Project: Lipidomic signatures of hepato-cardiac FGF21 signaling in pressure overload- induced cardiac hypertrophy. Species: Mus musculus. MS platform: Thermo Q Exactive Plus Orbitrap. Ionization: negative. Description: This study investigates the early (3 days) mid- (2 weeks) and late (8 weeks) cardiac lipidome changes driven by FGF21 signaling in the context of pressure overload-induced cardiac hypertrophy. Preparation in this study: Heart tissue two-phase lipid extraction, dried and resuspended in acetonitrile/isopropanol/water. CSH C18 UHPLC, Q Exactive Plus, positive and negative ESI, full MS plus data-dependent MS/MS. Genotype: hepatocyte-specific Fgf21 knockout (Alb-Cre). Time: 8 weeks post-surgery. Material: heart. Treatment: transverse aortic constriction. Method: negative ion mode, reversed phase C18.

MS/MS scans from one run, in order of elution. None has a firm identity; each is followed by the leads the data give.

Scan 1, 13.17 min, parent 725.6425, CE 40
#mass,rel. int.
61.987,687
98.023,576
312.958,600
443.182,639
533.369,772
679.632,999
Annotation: Tentative composition C43H85N2O6-. A better scan would help confirm this. Some main peaks are unassigned, so the spectrum may be mixed.

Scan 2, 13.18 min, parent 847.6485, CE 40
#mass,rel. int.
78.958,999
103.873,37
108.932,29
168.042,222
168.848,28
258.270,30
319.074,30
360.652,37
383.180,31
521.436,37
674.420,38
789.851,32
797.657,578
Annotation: Tentative composition C47H93ClN2O6P-.

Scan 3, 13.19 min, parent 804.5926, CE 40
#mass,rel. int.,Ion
78.958,252,
140.011,53,C2H7NO4P-
163.016,29,
196.038,38,
285.258,46,C21H33-
295.301,29,
303.233,86,C20H31O2-
329.249,999,C22H33O2-
357.283,22,
474.336,38,
492.348,120,
804.593,286,C47H83NO7P- precursor
Annotation: Tentatively the lipid PE O-42:6 (C47H84NO7P, [M-H]-). Estimated probability 0.53.

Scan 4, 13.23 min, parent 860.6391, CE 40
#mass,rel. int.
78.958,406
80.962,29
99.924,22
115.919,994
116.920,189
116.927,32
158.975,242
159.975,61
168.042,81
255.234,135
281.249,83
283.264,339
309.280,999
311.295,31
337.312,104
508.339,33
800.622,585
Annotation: Likely formula C46H90NO8P ([M+HCOO]-, ion C47H91NO10P-). The spectrum may be mixed.

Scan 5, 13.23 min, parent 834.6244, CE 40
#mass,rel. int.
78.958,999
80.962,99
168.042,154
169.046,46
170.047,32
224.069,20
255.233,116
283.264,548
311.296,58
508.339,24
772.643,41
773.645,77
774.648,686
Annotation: Tentative composition C45H89NO10P-. The spectrum may be mixed.

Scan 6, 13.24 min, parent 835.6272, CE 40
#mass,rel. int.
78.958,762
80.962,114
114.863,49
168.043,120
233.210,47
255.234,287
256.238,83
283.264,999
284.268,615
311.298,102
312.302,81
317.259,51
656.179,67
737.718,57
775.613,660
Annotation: Tentative composition C45H89NO10P-. The selected precursor is its M+1 isotope peak.

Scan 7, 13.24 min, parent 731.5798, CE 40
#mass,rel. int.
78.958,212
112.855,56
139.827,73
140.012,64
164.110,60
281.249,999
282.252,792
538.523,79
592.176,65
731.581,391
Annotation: The ion is C41H81NO7P-. The selected precursor is its M+1 isotope peak.

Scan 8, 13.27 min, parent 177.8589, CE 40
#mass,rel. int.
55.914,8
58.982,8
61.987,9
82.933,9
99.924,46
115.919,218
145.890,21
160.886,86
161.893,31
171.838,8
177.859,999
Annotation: Likely inorganic or metal-containing ion. Estimated probability 0.80.

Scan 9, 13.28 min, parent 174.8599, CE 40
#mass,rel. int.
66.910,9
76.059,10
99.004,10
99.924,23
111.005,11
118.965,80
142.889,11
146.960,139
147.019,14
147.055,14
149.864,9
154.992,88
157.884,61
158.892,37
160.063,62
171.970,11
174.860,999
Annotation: Likely inorganic or metal-containing ion. Estimated probability 0.80.

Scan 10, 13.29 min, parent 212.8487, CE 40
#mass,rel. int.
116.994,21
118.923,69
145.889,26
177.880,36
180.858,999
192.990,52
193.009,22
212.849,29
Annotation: Likely inorganic or metal-containing ion. Estimated probability 0.80.

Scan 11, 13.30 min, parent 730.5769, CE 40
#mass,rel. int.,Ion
78.957,116,
217.000,70,
281.249,999,C18H33O2-
433.894,81,
448.155,85,
496.491,88,
632.441,85,
688.459,113,
730.576,291,C41H81NO7P- precursor
Annotation: Likely formula C41H82NO7P ([M-H]-, ion C41H81NO7P-). Class: Glycerophospholipids. Estimated probability 0.81. The spectrum may be mixed.

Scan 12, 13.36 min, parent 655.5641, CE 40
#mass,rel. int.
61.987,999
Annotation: Tentative composition C38H75N2O6-. Another ion of the same compound would help confirm this. Some main peaks are unassigned, so the spectrum may be mixed.

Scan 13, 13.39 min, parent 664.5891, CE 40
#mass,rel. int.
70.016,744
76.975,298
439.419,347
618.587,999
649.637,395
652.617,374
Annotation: Tentative composition C41H78NO5-. Some main peaks are unassigned, so the spectrum may be mixed.

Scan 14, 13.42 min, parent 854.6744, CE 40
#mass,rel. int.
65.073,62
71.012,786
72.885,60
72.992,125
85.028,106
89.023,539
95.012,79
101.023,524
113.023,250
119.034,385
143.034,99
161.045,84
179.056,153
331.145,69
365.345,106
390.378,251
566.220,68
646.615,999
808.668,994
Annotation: The ion is C49H92NO10-.

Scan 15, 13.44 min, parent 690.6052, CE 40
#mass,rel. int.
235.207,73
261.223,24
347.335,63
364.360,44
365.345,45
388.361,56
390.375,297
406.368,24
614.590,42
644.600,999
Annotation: The ion is C43H80NO5-.

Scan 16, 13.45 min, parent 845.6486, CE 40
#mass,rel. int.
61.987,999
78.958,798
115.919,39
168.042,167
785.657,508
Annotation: Tentative composition C47H91NO9P-. The selected precursor is its M+1 isotope peak. The spectrum may be mixed.

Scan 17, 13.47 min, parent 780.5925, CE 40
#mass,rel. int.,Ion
78.957,384,
115.919,454,
116.920,151,
263.099,118,
305.249,999,C20H33O2-
333.280,738,C22H37O2-
395.001,125,
452.158,151,
609.122,124,
780.582,380,C45H83NO7P- precursor
Annotation: Tentatively the lipid PE O-40:4 (C45H84NO7P, [M-H]-). Estimated probability 0.52.

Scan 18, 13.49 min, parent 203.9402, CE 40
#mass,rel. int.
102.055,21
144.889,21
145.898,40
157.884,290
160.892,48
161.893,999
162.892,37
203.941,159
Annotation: Likely inorganic or metal-containing ion. Estimated probability 0.80.

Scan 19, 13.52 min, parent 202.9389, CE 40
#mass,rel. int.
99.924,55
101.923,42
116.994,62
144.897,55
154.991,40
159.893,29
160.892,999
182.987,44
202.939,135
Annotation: Likely inorganic or metal-containing ion. Estimated probability 0.80.
